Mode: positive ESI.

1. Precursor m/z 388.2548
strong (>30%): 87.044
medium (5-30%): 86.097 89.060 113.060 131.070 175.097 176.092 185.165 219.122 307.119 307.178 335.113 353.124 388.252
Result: [M+NH4]+ of C16H34O9; best candidate, uncertain: Octaethylene glycol, OCCOCCOCCOCCOCCOCCOCCOCCO. tR 4.3 min.
Ranked candidates for C16H34O9 [M+NH4]+: Octaethylene glycol, OCCOCCOCCOCCOCCOCCOCCOCCO (0.55); none of these (0.45)
Assigned peaks: m/z 87.044 C4H7O2+; m/z 89.060 C4H9O2+; m/z 113.060 C6H9O2+; m/z 131.070 C6H11O3+; m/z 175.097 C8H15O4+; m/z 176.092 C7H14NO4+; m/z 388.252 C16H38NO9+ precursor

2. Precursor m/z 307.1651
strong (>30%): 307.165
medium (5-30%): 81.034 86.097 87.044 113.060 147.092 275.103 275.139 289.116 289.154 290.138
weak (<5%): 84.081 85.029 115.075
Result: The ion is C16H23N2O4+. A better scan would help confirm this. tR 4.3 min.
Assigned peaks: m/z 81.034 C5H5O+; m/z 84.081 C5H10N+; m/z 85.029 C4H5O2+; m/z 86.097 C5H12N+; m/z 87.044 C4H7O2+; m/z 113.060 C6H9O2+ (C10H14N2O2 lost); m/z 115.075 C6H11O2+ (C10H12N2O2 lost); m/z 147.092 C9H11N2+ (C7H12O4 lost); m/z 275.139 C15H19N2O3+ (CH4O lost); m/z 289.154 C16H21N2O3+ (H2O lost); m/z 290.138 C16H20NO4+ (NH3 lost); m/z 307.165 C16H23N2O4+ precursor

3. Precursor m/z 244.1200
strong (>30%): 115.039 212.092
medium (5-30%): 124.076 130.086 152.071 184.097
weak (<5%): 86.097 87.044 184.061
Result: C11H18NO5+; most likely C11H17NO5 as [M+H]+. No structure assigned. tR 4.3 min.
Assigned peaks: m/z 87.044 C4H7O2+ (C7H11NO3 lost); m/z 115.039 C5H7O3+ (C6H11NO2 lost); m/z 124.076 C7H10NO+ (C4H8O4 lost); m/z 130.086 C6H12NO2+ (C5H6O3 lost); m/z 152.071 C8H10NO2+ (C3H8O3 lost); m/z 184.061 C8H10NO4+ (C3H8O lost); m/z 184.097 C9H14NO3+ (C2H4O2 lost); m/z 212.092 C10H14NO4+ (CH4O lost)

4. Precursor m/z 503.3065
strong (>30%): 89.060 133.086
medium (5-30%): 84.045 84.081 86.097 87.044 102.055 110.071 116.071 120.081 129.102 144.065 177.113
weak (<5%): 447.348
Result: Small ions: 144.065 C6H10NO3+, 133.086 C6H13O3+, 129.102 C6H13N2O+, 120.081 C8H10N+, 116.071 C5H10NO2+, 110.071 C5H8N3+, 102.055 C4H8NO2+, 89.060 C4H9O2+, 87.044 C4H7O2+, 86.097 C5H12N+, 84.081 C5H10N+, 84.045 C4H6NO+. Possible markers: 133.086 (polyethylene glycol unit), 89.060 (polyethylene glycol unit), 86.097 (leucine or isoleucine immonium). No formula scored well. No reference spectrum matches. tR 4.3 min.

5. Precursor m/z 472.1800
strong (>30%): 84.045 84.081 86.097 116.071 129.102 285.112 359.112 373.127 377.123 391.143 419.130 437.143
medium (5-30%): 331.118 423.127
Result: Tentative composition C21H30NO11+. A better scan would help confirm this. tR 4.3 min.
Assigned peaks: m/z 331.118 C18H19O6+ (C3H11NO5 lost); m/z 359.112 C19H19O7+ (C2H11NO4 lost); m/z 377.123 C19H21O8+ (C2H9NO3 lost); m/z 437.143 C21H25O10+ (H2O + NH3 lost)

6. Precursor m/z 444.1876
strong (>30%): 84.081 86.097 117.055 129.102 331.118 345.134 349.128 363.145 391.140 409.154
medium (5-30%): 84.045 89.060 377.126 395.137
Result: The ion is C20H30NO10+. A better scan would help confirm this. tR 4.3 min.
Assigned peaks: m/z 89.060 C4H9O2+; m/z 117.055 C5H9O3+; m/z 331.118 C18H19O6+ (C2H11NO4 lost); m/z 345.134 C19H21O6+ (CH9NO4 lost); m/z 349.128 C18H21O7+ (C2H9NO3 lost); m/z 363.145 C19H23O7+ (CH7NO3 lost)

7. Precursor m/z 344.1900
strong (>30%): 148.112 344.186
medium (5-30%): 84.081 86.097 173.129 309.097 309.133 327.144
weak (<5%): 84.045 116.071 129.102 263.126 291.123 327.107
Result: Small ions: 173.129 C8H17N2O2+, 148.112 C10H14N+, 129.102 C6H13N2O+, 116.071 C5H10NO2+, 86.097 C5H12N+, 84.081 C5H10N+, 84.045 C4H6NO+. Possible markers: 86.097 (leucine or isoleucine immonium). No formula scored well. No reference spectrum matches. tR 4.2 min.

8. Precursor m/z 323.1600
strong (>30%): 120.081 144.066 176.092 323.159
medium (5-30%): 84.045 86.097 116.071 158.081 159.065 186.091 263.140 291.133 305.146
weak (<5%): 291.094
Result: [M+H]+ of C16H22N2O5; probably COC(=O)CCC(NC(=O)C(N)Cc1ccccc1)C(=O)OC or a near isomer. tR 4.2 min.
Ranked candidates for C16H22N2O5 [M+H]+: COC(=O)CCC(NC(=O)C(N)Cc1ccccc1)C(=O)OC (0.72); none of these (0.28)
Assigned peaks: m/z 84.045 C4H6NO+; m/z 86.097 C5H12N+; m/z 116.071 C5H10NO2+; m/z 120.081 C8H10N+; m/z 144.066 C6H10NO3+ (C10H13NO2 lost); m/z 158.081 C7H12NO3+ (C9H11NO2 lost); m/z 159.065 C7H11O4+ (C9H12N2O lost); m/z 176.092 C7H14NO4+ (C9H9NO lost); m/z 186.091 C12H12NO+ (C4H11NO4 lost); m/z 263.140 C14H19N2O3+ (C2H4O2 lost); m/z 291.133 C15H19N2O4+ (CH4O lost); m/z 323.159 C16H23N2O5+ precursor

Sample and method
Source given for the study: environmental samples
MS platform: Q Exactive
Extract: solid-phase extraction (PPL)
Material: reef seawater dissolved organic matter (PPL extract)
Setting: coral reef, Moorea
Data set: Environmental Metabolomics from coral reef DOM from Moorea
